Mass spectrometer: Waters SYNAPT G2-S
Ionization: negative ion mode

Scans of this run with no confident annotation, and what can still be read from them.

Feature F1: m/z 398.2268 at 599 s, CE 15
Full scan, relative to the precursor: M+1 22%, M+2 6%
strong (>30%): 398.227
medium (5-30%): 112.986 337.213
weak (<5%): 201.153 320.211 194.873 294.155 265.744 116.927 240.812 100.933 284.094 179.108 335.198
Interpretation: No formula scored well. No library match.

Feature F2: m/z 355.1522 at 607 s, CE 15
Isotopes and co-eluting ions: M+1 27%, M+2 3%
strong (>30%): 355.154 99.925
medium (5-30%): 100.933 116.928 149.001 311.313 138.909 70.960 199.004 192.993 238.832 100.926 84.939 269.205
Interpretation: No formula scored well. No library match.

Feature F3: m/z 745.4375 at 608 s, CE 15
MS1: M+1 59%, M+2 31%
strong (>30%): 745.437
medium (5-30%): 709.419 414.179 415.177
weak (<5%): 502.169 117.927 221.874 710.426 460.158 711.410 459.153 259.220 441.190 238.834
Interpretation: Losses from the precursor: 2 H2O to 709.419. No formula scored well. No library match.

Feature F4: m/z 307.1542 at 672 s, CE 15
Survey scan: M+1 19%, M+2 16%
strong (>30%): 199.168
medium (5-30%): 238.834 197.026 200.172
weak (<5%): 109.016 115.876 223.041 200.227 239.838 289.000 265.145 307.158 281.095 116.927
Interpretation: No formula scored well. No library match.

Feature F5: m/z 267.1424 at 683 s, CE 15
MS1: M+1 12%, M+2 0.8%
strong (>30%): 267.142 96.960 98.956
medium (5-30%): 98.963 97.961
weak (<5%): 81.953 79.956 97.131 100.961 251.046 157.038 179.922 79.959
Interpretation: Likely inorganic or metal-containing ion. Confidence 0.80.

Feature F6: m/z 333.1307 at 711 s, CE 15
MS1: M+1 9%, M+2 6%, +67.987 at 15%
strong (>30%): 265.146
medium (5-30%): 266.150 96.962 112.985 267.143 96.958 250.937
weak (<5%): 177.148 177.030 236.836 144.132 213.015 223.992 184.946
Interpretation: Tentative composition C16H26ClO3S-. Another ion of the same compound would help confirm this. Much of the strong signal is not assigned to this ion.

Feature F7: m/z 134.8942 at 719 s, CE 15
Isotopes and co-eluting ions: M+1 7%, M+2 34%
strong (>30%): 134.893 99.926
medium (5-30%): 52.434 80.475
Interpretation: Likely inorganic or metal-containing ion. A better scan would help confirm this. Confidence 0.78.

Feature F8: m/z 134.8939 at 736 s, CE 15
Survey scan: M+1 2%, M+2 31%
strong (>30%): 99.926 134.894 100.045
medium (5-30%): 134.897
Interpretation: Likely inorganic or metal-containing ion. A better scan would help confirm this. Confidence 0.76.

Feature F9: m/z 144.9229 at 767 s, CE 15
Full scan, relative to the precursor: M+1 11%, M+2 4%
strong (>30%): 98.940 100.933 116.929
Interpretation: Likely inorganic or metal-containing ion. A better scan would help confirm this. Confidence 0.78.

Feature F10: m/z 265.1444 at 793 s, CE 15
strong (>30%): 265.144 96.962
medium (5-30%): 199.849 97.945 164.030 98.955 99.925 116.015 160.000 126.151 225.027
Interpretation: Tentative composition C15H21O4-. The spectrum may be mixed.

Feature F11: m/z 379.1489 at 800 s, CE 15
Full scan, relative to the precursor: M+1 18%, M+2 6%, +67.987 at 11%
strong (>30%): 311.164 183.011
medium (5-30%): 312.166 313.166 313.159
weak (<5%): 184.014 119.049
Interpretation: Tentative composition C21H24NaO5-. Another ion of the same compound would help confirm this. Confidence 0.65.
